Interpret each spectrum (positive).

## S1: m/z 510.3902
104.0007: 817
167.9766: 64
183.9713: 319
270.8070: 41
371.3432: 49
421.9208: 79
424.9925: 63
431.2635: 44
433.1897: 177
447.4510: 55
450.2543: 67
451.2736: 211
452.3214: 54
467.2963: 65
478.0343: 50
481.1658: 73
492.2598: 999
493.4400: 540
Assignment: Best ion formula, uncertain: C26H57NO6P+. A better scan would help confirm this. Some main peaks are unassigned, so the spectrum may be mixed. Observed at 10.1 min.

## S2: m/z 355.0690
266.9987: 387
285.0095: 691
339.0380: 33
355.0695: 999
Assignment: Reads as siloxane background ion. Observed at 10.2 min.

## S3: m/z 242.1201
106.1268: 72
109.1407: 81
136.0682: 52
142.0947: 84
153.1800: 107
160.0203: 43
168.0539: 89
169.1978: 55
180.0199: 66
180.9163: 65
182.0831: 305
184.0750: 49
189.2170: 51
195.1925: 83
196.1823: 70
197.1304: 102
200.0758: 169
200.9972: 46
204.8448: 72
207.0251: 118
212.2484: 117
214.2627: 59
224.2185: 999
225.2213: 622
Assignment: Best ion formula, uncertain: C12H20NO2S+. A better scan would help confirm this. Some main peaks are unassigned, so the spectrum may be mixed. Observed at 9.6 min.

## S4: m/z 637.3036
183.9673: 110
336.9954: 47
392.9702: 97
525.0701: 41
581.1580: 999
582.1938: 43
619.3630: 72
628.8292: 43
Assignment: Best ion formula, uncertain: C33H51O8P2+. A better scan would help confirm this. Observed at 9.7 min.

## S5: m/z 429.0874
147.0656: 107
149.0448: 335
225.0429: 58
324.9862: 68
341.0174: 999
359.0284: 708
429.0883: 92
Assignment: Reads as siloxane background ion. Observed at 10.1 min.

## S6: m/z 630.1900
206.9572: 61
222.9648: 458
224.0240: 68
224.9665: 221
299.1058: 71
355.0896: 215 C17H24BrO3+
355.9908: 62 C17H11BrNO3+
356.9644: 138
371.1125: 525 C20H24BrN2+
372.0116: 341
373.0027: 999 C13H14BrN2O6+
389.0985: 48
445.1910: 147
445.9871: 142
447.1279: 533 C22H28BrN2O3+
545.1341: 67
569.9153: 45
574.2034: 57 C27H37BrN5O4+ (C2O2 lost)
575.2181: 140
595.0107: 440
611.4651: 53
612.4755: 214
613.3361: 61
Assignment: Best ion formula, uncertain: C29H37BrN5O6+. A better scan would help confirm this. Observed at 10.1 min.

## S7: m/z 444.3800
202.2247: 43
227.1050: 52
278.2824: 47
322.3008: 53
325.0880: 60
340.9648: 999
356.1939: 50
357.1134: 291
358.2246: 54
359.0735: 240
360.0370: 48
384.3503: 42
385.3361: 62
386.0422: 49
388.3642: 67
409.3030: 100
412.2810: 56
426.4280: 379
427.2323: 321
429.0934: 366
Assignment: Reads as siloxane background ion. A better scan would help confirm this. Observed at 10.3 min.

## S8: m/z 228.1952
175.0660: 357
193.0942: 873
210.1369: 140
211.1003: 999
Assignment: Best ion formula, uncertain: C13H26NO2+. A better scan would help confirm this. Some main peaks are unassigned, so the spectrum may be mixed. Observed at 9.8 min.

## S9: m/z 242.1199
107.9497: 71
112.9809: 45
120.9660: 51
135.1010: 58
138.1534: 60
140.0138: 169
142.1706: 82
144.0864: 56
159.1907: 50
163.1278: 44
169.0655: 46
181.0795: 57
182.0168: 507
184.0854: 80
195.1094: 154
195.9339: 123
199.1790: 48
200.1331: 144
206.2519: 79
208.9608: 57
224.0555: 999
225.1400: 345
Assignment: Best ion formula, uncertain: C12H20NO2S+. A better scan would help confirm this. Some main peaks are unassigned, so the spectrum may be mixed. Observed at 10.4 min.

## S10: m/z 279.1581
95.0851: 42 C7H11+
149.0230: 999 C8H5O3+
Assignment: [M+H]+ of C16H22O4; a weak lead is Dibutyl phthalate, CCCCOC(=O)c1ccccc1C(=O)OCCCC or something close to it. Class: Benzene and substituted derivatives. Observed at 10.4 min.
Candidates for C16H22O4 [M+H]+, with the chance of each: Dibutyl phthalate, CCCCOC(=O)c1ccccc1C(=O)OCCCC, p=52%; Diisobutyl phthalate, CC(C)COC(=O)c1ccccc1C(=O)OCC(C)C, p=7%; MEHP, CCCCC(CC)COC(=O)c1ccccc1C(=O)O, p=5%; something else, p=36%

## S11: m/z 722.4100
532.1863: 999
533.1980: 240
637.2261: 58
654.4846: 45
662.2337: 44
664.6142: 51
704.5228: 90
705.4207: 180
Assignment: Best ion formula, uncertain: C42H57N3NaO6+. A better scan would help confirm this. Some main peaks are unassigned, so the spectrum may be mixed. Observed at 10.6 min.

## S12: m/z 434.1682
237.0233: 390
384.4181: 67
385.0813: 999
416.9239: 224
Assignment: Best ion formula, uncertain: C22H26F2N3O2S+. A better scan would help confirm this. Some main peaks are unassigned, so the spectrum may be mixed. Observed at 10.0 min.

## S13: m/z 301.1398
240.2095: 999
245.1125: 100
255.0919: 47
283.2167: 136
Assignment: The ion is C16H22NaO4+. Another ion of the same compound would help confirm this. Observed at 9.6 min.

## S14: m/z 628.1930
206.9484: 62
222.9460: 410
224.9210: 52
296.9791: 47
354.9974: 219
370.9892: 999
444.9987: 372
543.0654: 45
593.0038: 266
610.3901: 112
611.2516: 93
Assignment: Reads as siloxane background ion. A better scan would help confirm this. Observed at 10.1 min.

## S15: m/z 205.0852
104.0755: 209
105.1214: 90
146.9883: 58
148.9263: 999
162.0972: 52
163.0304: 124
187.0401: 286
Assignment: Best ion formula, uncertain: C12H13O3+. A better scan would help confirm this. Some main peaks are unassigned, so the spectrum may be mixed. Observed at 10.7 min.

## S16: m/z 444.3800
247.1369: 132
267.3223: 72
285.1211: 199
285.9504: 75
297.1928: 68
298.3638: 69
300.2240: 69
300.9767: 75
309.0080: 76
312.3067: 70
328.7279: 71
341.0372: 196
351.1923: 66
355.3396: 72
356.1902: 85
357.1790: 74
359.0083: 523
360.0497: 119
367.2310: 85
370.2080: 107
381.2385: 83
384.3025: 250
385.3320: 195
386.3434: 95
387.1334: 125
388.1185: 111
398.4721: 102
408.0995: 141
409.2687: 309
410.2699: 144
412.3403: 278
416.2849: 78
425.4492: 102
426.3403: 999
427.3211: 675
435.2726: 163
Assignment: Reads as siloxane background ion. A better scan would help confirm this. Observed at 9.7 min.

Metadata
Organism or sample type: Homo sapiens
Mass spectrometer: LTQ Velos ETD
Clinical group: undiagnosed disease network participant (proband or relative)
Method: LC-MS/MS lipidomics positive mode
Material: blood plasma
Study: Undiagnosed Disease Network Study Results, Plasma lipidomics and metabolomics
